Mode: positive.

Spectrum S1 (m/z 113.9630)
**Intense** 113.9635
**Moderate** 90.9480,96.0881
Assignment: Reads as iron adduct ion (FeC2H4NO+). A better scan would help confirm this. Retention time: 2.8 min.

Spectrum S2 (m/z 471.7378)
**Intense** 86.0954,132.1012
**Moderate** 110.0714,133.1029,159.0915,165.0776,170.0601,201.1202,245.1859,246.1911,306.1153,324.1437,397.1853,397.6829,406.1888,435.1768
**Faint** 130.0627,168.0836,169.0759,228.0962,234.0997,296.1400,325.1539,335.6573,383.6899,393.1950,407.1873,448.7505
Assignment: Low-mass fragments fit 132.1012 C6H14NO2+, 86.0954 C5H12N+. Often a marker: 86.0954 (leucine or isoleucine immonium); isomers are possible. Retention time: 2.8 min.

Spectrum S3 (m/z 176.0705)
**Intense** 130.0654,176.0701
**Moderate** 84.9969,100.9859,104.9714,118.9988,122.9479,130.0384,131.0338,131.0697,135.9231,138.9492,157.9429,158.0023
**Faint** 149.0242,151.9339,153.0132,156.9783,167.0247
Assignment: [M+H]+ of C10H9NO2, probably Indole-3-acetic acid, O=C(O)Cc1c[nH]c2ccccc12. A better scan would help confirm this. Retention time: 2.9 min.
Peak formulas, by exact mass: 130.0654: C9H8N+ indolylmethyl (quinolinium); 176.0701: C10H10NO2+ precursor
Chance of each structure for C10H9NO2 [M+H]+: 71% Indole-3-acetic acid, O=C(O)Cc1c[nH]c2ccccc12; 29% not listed

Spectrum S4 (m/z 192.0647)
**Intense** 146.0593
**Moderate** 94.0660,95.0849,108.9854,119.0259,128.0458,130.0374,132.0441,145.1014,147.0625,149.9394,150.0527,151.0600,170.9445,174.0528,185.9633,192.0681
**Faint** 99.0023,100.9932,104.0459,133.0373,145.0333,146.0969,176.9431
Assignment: Ion C10H10NO3+, likely [M+H]+ of C10H9NO3; structure open. A better scan would help confirm this. Retention time: 2.9 min.
Peak formulas, by exact mass: 132.0441: C8H6NO+ (loss of C2H4O2); 146.0593: C9H8NO+ (loss of CH2O2)
Chance of each structure for C10H9NO3 [M+H]+: 24% (2-oxo-2,3-dihydro-1H-indol-3-yl)acetic acid, O=C(O)CC1C(O)=Nc2ccccc21; 3% 2-oxo-1,2,3,4-tetrahydroquinoline-4-carboxylic acid, O=C(O)C1CC(O)=Nc2ccccc21; 73% not listed

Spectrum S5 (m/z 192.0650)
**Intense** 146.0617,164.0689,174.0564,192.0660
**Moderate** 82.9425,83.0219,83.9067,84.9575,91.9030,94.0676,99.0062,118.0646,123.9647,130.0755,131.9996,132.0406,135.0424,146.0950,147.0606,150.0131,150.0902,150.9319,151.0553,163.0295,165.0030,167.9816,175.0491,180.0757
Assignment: Ion formula probably C10H10NO3+. Much of the strong signal is not assigned to this ion. Retention time: 3.0 min.

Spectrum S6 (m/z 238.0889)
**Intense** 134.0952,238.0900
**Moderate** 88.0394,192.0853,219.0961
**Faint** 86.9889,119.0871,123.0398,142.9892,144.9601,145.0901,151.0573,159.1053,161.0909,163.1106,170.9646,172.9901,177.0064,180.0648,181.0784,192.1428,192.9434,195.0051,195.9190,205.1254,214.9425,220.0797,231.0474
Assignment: Low-mass fragments fit 163.1106 C11H15O+, 161.0909 C6H13N2O3+, 134.0952 C9H12N+, 88.0394 C3H6NO2+. Retention time: 3.0 min.

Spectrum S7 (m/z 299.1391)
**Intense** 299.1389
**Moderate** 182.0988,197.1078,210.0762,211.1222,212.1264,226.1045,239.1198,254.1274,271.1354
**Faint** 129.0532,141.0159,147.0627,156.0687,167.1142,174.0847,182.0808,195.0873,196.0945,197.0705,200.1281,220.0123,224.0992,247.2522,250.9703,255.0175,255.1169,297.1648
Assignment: Ion formula probably C17H19N2O3+. Retention time: 3.0 min.

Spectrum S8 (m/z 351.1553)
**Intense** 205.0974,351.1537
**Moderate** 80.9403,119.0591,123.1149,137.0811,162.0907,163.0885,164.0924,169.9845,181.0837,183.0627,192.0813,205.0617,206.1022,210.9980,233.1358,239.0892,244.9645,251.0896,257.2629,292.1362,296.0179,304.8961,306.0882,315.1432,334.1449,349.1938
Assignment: Neutral losses: C6H10O4 to 205.0974. Low-mass fragments fit 164.0924 C7H10N5+, 137.0811 C6H9N4+. Retention time: 3.0 min.

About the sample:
Organism: Homo sapiens
Instrument: maXis 4G
Preparation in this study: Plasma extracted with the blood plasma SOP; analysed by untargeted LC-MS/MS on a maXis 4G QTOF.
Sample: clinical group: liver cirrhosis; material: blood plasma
Dataset: Nobel twin study blood plasma
